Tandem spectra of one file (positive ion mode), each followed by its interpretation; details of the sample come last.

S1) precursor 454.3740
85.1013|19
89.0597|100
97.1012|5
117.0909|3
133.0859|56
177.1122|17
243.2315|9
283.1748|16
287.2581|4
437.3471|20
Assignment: Tentatively CCCCCCCCCCCOCCOCCOCCOCCOCCOCCO or a related isomer (C23H48O7, [M+NH4]+). Class: Organooxygen compounds. Retention 638 s.
Possible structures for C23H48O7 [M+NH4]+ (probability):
  CCCCCCCCCCCOCCOCCOCCOCCOCCOCCO 0.66
  something else 0.34
Peaks:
  85.1013 = C6H13+
  89.0597 = C4H9O2+
  97.1012 = C7H13+
  133.0859 = C6H13O3+
  177.1122 = C8H17O4+
  243.2315 = C15H31O2+
  283.1748 = C12H27O7+
  437.3471 = C23H49O7+ loss of NH3

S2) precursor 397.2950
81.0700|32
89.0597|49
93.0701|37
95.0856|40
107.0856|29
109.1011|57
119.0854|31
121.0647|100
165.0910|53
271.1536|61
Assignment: Ion C23H41O5+, likely [M+H]+ of C23H40O5; structure open. Retention 643 s.
Possible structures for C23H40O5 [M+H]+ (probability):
  nonoxynol 4, CCCCCCCCCc1ccc(OCCOCCOCCOCCO)cc1 0.22
  something else 0.78
Peaks:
  81.0700 = C6H9+
  93.0701 = C7H9+
  95.0856 = C7H11+
  107.0856 = C8H11+
  109.1011 = C8H13+
  119.0854 = C9H11+
  121.0647 = C8H9O+
  165.0910 = C10H13O2+
  271.1536 = C14H23O5+

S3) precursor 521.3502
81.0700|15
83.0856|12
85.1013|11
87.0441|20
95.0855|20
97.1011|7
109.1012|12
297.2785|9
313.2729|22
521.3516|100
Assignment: Low-mass fragments fit 109.1012 C8H13+, 97.1011 C7H13+, 95.0855 C7H11+, 87.0441 C4H7O2+, 85.1013 C6H13+, 83.0856 C6H11+, 81.0700 C6H9+. Candidate ion formulas, none certain: C27H53O7S+ 0.10. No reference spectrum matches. Retention 641 s.

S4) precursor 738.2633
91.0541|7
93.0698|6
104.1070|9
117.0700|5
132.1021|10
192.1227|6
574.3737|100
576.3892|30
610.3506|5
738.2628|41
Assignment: Low-mass fragments fit 132.1021 C6H14NO2+, 117.0700 C9H9+, 104.1070 C5H14NO+, 93.0698 C7H9+, 91.0541 C7H7+. Formula: undetermined. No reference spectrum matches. Retention 624 s.

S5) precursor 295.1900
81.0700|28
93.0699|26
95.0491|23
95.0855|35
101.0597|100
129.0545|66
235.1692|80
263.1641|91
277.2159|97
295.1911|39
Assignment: Ion C17H27O4+, likely [M+H]+ of C17H26O4; structure open. Retention 636 s.
Peaks:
  81.0700 = C6H9+
  93.0699 = C7H9+
  95.0491 = C6H7O+
  95.0855 = C7H11+
  101.0597 = C5H9O2+
  129.0545 = C6H9O3+
  235.1692 = C15H23O2+ loss of C2H4O2
  263.1641 = C16H23O3+ loss of CH4O
  295.1911 = C17H27O4+ precursor

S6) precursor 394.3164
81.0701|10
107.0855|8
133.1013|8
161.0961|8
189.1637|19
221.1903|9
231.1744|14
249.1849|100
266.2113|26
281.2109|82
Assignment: The ion is C20H44NO6+. A better scan would help confirm this. Retention 645 s.

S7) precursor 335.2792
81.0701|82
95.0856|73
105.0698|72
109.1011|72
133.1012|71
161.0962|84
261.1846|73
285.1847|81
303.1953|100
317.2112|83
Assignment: Ion C18H39O5+, likely [M+H]+ of C18H38O5; structure open. Class: Organooxygen compounds. A better scan would help confirm this. Retention 624 s.
Possible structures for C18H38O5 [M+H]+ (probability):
  2-[2-[2-(2-decoxyethoxy)ethoxy]ethoxy]ethanol, CCCCCCCCCCOCCOCCOCCOCCO 0.30
  2-[2-[2-[2-(3-methylnonoxy)ethoxy]ethoxy]ethoxy]ethanol, CCCCCCC(C)CCOCCOCCOCCOCCO 0.07
  2-[2-[2-[2-(8-methylnonoxy)ethoxy]ethoxy]ethoxy]ethanol, CC(C)CCCCCCCOCCOCCOCCOCCO 0.05
  2-[2-[2-[2-(7-methylnonoxy)ethoxy]ethoxy]ethoxy]ethanol, CCC(C)CCCCCCOCCOCCOCCOCCO 0.03
  something else 0.55
Peaks:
  81.0701 = C6H9+
  95.0856 = C7H11+
  105.0698 = C8H9+
  109.1011 = C8H13+
  133.1012 = C10H13+

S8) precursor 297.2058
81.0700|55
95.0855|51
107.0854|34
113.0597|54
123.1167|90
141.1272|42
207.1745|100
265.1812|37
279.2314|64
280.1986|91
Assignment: Best ion formula, uncertain: C17H29O4+. Retention 634 s.
Peaks:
  81.0700 = C6H9+
  95.0855 = C7H11+
  107.0854 = C8H11+
  113.0597 = C6H9O2+
  123.1167 = C9H15+
  141.1272 = C9H17O+
  207.1745 = C14H23O+ loss of C3H6O3

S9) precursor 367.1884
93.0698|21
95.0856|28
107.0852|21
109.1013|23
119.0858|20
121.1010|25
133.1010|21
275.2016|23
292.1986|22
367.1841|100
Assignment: Low-mass fragments fit 133.1010 C10H13+, 121.1010 C9H13+, 119.0858 C9H11+, 109.1013 C8H13+, 107.0852 C8H11+, 95.0856 C7H11+, 93.0698 C7H9+. Candidate ion formulas, none certain: C21H28NaO4+ 0.10. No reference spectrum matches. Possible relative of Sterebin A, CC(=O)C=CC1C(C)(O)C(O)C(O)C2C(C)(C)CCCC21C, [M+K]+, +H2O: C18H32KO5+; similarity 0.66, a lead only. Retention 629 s.

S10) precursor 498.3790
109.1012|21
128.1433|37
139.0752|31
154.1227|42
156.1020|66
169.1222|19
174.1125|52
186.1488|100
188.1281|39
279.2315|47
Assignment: Ion C28H52NO6+, likely [M+H]+ of C28H51NO6; structure open. Class: Fatty Acyls. Retention 643 s.
Peaks:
  109.1012 = C8H13+
  128.1433 = C8H18N+
  139.0752 = C8H11O2+
  154.1227 = C9H16NO+
  156.1020 = C8H14NO2+
  169.1222 = C10H17O2+
  174.1125 = C8H16NO3+
  186.1488 = C10H20NO2+
  188.1281 = C9H18NO3+
  279.2315 = C18H31O2+

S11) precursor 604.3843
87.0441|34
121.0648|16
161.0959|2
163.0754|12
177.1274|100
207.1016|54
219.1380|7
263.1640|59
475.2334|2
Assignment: [M+NH4]+ of C34H50O8, probably Cc1cc(CCC(=O)OCCOCCOCCOC(=O)CCc2cc(C)c(O)c(C(C)(C)C)c2)cc(C(C)(C)C)c1O. Class: Benzene and substituted derivatives. Retention 644 s.
Possible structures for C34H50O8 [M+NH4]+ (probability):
  Cc1cc(CCC(=O)OCCOCCOCCOC(=O)CCc2cc(C)c(O)c(C(C)(C)C)c2)cc(C(C)(C)C)c1O 0.85
  something else 0.15
Peaks:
  87.0441 = C4H7O2+
  121.0648 = C8H9O+
  163.0754 = C10H11O2+
  177.1274 = C12H17O+ (*Cc1cc(C)c(O)c(C(C)(C)C)c1)
  207.1016 = C12H15O3+
  219.1380 = C14H19O2+ (*C(=O)CCc1cc(C)c(O)c(C(C)(C)C)c1)
  263.1640 = C16H23O3+ (*CCOC(=O)CCc1cc(C)c(O)c(C(C)(C)C)c1)

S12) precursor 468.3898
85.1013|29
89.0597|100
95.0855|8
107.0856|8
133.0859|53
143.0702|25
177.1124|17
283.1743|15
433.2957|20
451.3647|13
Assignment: Ion C24H54NO7+, likely [M+NH4]+ of C24H50O7; structure open. Class: Organooxygen compounds. A better scan would help confirm this. Retention 652 s.
Possible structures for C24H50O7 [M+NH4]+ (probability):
  CCCCCCCCCCOCC(C)OCC(C)OCCOCCOCCOCCO (in silico) 0.13
  something else 0.87
Peaks:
  85.1013 = C6H13+
  95.0855 = C7H11+
  107.0856 = C8H11+
  143.0702 = C7H11O3+
  283.1743 = C12H27O7+
  451.3647 = C24H51O7+ loss of NH3

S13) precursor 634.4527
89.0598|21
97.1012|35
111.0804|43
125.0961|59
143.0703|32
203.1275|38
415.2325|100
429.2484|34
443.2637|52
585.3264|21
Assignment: Ion C33H64NO10+, likely [M+NH4]+ of C33H60O10; structure open. Retention 641 s.
Peaks:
  89.0598 = C4H9O2+
  97.1012 = C7H13+
  111.0804 = C7H11O+
  125.0961 = C8H13O+
  143.0703 = C7H11O3+
  203.1275 = C10H19O4+

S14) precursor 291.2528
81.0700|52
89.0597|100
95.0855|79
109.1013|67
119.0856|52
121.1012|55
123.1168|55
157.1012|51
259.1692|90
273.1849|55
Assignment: Tentatively 2-[2-(2-decoxyethoxy)ethoxy]ethanol, CCCCCCCCCCOCCOCCOCCO or a related isomer (C16H34O4, [M+H]+). Retention 623 s.

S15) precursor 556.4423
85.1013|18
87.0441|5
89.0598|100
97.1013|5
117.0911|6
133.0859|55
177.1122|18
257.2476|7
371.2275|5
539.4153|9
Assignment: Tentatively Octaethylene glycol monododecyl ether, CCCCCCCCCCCCOCCOCCOCCOCCOCCOCCOCCOCCO or a related isomer (C28H58O9, [M+NH4]+). Class: Organooxygen compounds. Retention 651 s.
Possible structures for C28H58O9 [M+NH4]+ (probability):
  Octaethylene glycol monododecyl ether, CCCCCCCCCCCCOCCOCCOCCOCCOCCOCCOCCOCCO 0.58
  something else 0.42
Peaks:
  85.1013 = C6H13+
  87.0441 = C4H7O2+
  89.0598 = C4H9O2+
  97.1013 = C7H13+
  117.0911 = C6H13O2+
  133.0859 = C6H13O3+
  177.1122 = C8H17O4+
  257.2476 = C16H33O2+
  371.2275 = C16H35O9+
  539.4153 = C28H59O9+ loss of NH3

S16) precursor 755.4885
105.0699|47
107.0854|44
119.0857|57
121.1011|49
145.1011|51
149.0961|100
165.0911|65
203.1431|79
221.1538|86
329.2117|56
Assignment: Candidate ion formulas, none certain: C48H67O7+ 0.65. If right, neutral C48H66O7, [M+H]+. If C48H67O7+: fragment formulas: 329.2117 C21H29O3+, 221.1538 C14H21O2+, 203.1431 C14H19O+, 165.0911 C10H13O2+, 149.0961 C10H13O+, 145.1011 C11H13+, 121.1011 C9H13+, 119.0857 C9H11+, 107.0854 C8H11+, 105.0699 C8H9+. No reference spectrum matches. Retention 640 s.

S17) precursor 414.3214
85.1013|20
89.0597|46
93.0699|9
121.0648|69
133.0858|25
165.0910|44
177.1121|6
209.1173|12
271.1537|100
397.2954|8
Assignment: Ion C23H44NO5+, likely [M+NH4]+ of C23H40O5; structure open. Retention 643 s.
Possible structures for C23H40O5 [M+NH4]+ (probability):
  CCCCCCC(C)(C)c1ccc(OCCOCCOCCOCCO)cc1 0.30
  something else 0.70
Peaks:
  85.1013 = C6H13+
  93.0699 = C7H9+
  121.0648 = C8H9O+
  165.0910 = C10H13O2+
  209.1173 = C12H17O3+
  271.1537 = C14H23O5+
  397.2954 = C23H41O5+ loss of NH3

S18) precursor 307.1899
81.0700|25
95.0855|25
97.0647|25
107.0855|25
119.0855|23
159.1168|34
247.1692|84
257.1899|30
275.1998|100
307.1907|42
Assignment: The ion is C18H27O4+. Retention 644 s.
Peaks:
  81.0700 = C6H9+
  95.0855 = C7H11+
  97.0647 = C6H9O+
  107.0855 = C8H11+
  119.0855 = C9H11+
  159.1168 = C12H15+
  247.1692 = C16H23O2+ loss of C2H4O2
  307.1907 = C18H27O4+ precursor

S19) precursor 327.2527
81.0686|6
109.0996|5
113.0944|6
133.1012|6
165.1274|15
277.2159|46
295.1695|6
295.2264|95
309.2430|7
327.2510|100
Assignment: Precursor loses CH4O to 295.2264. Candidate ion formulas, none certain: C19H35O4+ 0.91. If right, neutral C19H34O4, [M+H]+. If C19H35O4+: main product ions: 309.2430 C19H33O3+, 295.2264 C18H31O3+, 277.2159 C18H29O2+, 165.1274 C11H17O+, 133.1012 C10H13+. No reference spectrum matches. Retention 639 s.

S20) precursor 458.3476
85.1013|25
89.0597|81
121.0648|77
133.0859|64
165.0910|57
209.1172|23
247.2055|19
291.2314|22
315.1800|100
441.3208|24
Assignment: Tentatively CCCCCCCCCc1ccc(OCCOCCOCCOCCOCCO)cc1 or a related isomer (C25H44O6, [M+NH4]+). Class: Benzene and substituted derivatives. Retention 642 s.
Possible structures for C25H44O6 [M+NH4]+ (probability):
  CCCCCCC(C)(C)c1ccc(OCCOCCOCCOCCOCCO)cc1 0.28
  CCCCCCCCCc1ccc(OCCOCCOCCOCCOCCO)cc1 0.14
  something else 0.58
Peaks:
  85.1013 = C6H13+
  121.0648 = C8H9O+
  165.0910 = C10H13O2+
  209.1172 = C12H17O3+
  247.2055 = C17H27O+
  315.1800 = C16H27O6+
  441.3208 = C25H45O6+ loss of NH3

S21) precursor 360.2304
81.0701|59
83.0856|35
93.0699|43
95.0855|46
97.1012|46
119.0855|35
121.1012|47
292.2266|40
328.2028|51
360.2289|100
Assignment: Low-mass fragments fit 121.1012 C9H13+, 119.0855 C9H11+, 97.1012 C7H13+, 95.0855 C7H11+, 93.0699 C7H9+, 83.0856 C6H11+, 81.0701 C6H9+. Candidate ion formulas, none certain: C18H35NO4P+ 0.08. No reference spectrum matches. Retention 646 s.

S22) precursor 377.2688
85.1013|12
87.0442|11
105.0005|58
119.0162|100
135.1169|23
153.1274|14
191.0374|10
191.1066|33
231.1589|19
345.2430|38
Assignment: Precursor loses CH4O to 345.2430. Low-mass fragments fit 153.1274 C10H17O+, 135.1169 C10H15+, 87.0442 C4H7O2+, 85.1013 C6H13+. Formula: undetermined. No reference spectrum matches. Retention 648 s.

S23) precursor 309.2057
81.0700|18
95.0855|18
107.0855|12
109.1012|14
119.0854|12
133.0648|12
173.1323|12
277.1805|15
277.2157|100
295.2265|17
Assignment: The ion is C18H29O4+. Retention 642 s.
Peaks:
  81.0700 = C6H9+
  95.0855 = C7H11+
  107.0855 = C8H11+
  109.1012 = C8H13+
  119.0854 = C9H11+
  133.0648 = C9H9O+
  173.1323 = C13H17+
  277.1805 = C17H25O3+ loss of CH4O

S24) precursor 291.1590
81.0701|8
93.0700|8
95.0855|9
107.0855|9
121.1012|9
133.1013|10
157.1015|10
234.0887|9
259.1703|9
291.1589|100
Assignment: Ion C17H23O4+, likely [M+H]+ of C17H22O4; structure open. A better scan would help confirm this. Retention 632 s.
Peaks:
  81.0701 = C6H9+
  93.0700 = C7H9+
  95.0855 = C7H11+
  107.0855 = C8H11+
  121.1012 = C9H13+
  133.1013 = C10H13+
  157.1015 = C12H13+
  234.0887 = C13H14O4+•
  291.1589 = C17H23O4+ precursor

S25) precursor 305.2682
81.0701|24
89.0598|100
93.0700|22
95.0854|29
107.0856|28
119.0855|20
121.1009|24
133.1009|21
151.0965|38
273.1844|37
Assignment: Ion C17H37O4+, likely [M+H]+ of C17H36O4; structure open. A better scan would help confirm this. Retention 641 s.
Possible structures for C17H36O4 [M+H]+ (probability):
  2-[2-(2-undecoxyethoxy)ethoxy]ethanol, CCCCCCCCCCCOCCOCCOCCO 0.44
  2-[2-[2-(8-methyldecoxy)ethoxy]ethoxy]ethanol, CCC(C)CCCCCCCOCCOCCOCCO 0.03
  something else 0.53
Peaks:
  81.0701 = C6H9+
  93.0700 = C7H9+
  95.0854 = C7H11+
  107.0856 = C8H11+
  119.0855 = C9H11+
  121.1009 = C9H13+
  133.1009 = C10H13+
  151.0965 = C6H15O4+

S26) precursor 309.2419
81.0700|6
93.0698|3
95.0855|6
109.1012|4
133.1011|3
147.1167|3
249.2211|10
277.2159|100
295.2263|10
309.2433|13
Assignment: Likely the lipid FA 18:3;O methyl ester (C19H32O3, [M+H]+). Retention 644 s.
Peaks:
  81.0700 = C6H9+
  95.0855 = C7H11+
  109.1012 = C8H13+
  249.2211 = C17H29O+ loss of C2H4O2
  277.2159 = C18H29O2+ loss of CH4O
  295.2263 = C18H31O3+ loss of CH2
  309.2433 = C19H33O3+ precursor

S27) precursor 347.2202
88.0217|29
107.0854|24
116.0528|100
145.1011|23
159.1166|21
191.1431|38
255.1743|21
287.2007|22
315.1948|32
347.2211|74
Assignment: Best ion formula, uncertain: C21H31O4+. Retention 631 s.
Peaks:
  107.0854 = C8H11+
  145.1011 = C11H13+
  159.1166 = C12H15+
  191.1431 = C13H19O+
  255.1743 = C18H23O+ loss of C3H8O3
  287.2007 = C19H27O2+ loss of C2H4O2
  315.1948 = C20H27O3+ loss of CH4O
  347.2211 = C21H31O4+ precursor

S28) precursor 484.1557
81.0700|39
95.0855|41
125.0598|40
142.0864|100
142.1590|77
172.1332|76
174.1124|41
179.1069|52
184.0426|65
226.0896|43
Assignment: Low-mass fragments fit 174.1124 C8H16NO3+, 172.1332 C9H18NO2+, 142.1590 C9H20N+, 142.0864 C7H12NO2+, 125.0598 C7H9O2+, 95.0855 C7H11+, 81.0700 C6H9+. Formula: undetermined. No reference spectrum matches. Retention 638 s.

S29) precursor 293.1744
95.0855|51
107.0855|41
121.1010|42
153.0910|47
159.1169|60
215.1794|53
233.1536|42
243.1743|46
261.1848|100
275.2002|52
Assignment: The ion is C17H25O4+. Retention 626 s.
Peaks:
  95.0855 = C7H11+
  107.0855 = C8H11+
  121.1010 = C9H13+
  153.0910 = C9H13O2+
  159.1169 = C12H15+
  215.1794 = C16H23+ loss of CH2O4
  233.1536 = C15H21O2+ loss of C2H4O2

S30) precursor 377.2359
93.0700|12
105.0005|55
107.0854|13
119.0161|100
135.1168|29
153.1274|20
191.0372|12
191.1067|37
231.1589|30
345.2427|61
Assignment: Ion C19H37O5S+, likely [M+H]+ of C19H36O5S; structure open. Retention 648 s.
Peaks:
  93.0700 = C7H9+
  105.0005 = C3H5O2S+
  107.0854 = C8H11+
  119.0161 = C4H7O2S+
  135.1168 = C10H15+
  153.1274 = C10H17O+
  191.0372 = C7H11O4S+
  191.1067 = C12H15O2+
  231.1589 = C12H23O4+

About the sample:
Source given for the study: environmental samples
MS platform: Q Exactive
Preparation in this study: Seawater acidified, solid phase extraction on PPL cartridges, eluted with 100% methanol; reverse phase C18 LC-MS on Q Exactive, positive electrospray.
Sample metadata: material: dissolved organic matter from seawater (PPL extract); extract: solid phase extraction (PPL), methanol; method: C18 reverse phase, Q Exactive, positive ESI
Study: Lab ETNP 2017 and 2018
MassIVE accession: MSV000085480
